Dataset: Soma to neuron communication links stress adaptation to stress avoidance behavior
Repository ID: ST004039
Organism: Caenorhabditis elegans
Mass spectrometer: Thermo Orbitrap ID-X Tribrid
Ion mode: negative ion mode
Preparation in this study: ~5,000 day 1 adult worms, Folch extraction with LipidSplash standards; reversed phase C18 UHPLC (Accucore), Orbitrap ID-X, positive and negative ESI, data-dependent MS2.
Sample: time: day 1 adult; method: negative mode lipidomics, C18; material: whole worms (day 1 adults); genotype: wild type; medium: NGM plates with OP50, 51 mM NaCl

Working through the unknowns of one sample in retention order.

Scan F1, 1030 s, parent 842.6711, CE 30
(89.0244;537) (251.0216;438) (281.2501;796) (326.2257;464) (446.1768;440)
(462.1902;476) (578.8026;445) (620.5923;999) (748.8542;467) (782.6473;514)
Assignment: Tentative composition C48H92NO10-.

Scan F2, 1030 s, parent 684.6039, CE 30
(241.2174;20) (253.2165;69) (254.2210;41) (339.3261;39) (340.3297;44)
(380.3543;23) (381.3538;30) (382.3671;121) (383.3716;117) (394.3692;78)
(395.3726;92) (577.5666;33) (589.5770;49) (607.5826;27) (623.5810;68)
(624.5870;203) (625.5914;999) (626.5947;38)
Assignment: Tentative formulas, best first: C43H78N3O3- 0.52. Top candidate: [M-H]- of C43H79N3O3. Under C43H78N3O3-: fragment formulas: 394.3692 C25H48NO2-, 253.2165 C16H29O2-. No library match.

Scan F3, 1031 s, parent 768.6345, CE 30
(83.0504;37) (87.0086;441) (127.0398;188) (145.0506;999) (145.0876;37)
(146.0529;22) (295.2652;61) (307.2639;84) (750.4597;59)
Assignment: Tentative composition C45H86NO8-. Another ion of the same compound would help confirm this. The spectrum may be mixed.
Annotated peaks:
87.0086 C3H3O3-
127.0398 C6H7O3-
145.0506 C6H9O4-
295.2652 C19H35O2-
307.2639 C20H35O2-

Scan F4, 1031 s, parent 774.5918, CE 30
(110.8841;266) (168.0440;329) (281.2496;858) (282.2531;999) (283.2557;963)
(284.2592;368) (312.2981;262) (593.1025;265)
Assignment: Ion formula C43H83NO8P-; adduct and structure open. Class: Glycerophospholipids. What was isolated is the M+2 isotope of that ion.

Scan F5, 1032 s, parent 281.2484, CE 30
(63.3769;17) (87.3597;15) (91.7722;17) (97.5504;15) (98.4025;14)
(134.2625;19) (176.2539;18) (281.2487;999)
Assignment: Tentative composition C18H33O2-. A better scan would help confirm this.

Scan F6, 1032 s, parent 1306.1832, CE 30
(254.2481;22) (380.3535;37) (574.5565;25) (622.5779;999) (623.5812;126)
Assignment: Tentative composition C80H157N2O10-. Some main peaks are unassigned, so the spectrum may be mixed.

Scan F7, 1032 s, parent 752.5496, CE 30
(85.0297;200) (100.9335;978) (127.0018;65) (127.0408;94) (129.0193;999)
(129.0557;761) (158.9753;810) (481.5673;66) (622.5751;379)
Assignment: Formula: undetermined. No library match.

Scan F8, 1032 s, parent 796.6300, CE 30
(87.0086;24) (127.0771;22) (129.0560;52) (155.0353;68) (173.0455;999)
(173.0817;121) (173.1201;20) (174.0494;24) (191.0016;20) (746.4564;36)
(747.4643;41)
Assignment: Formula: undetermined. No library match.
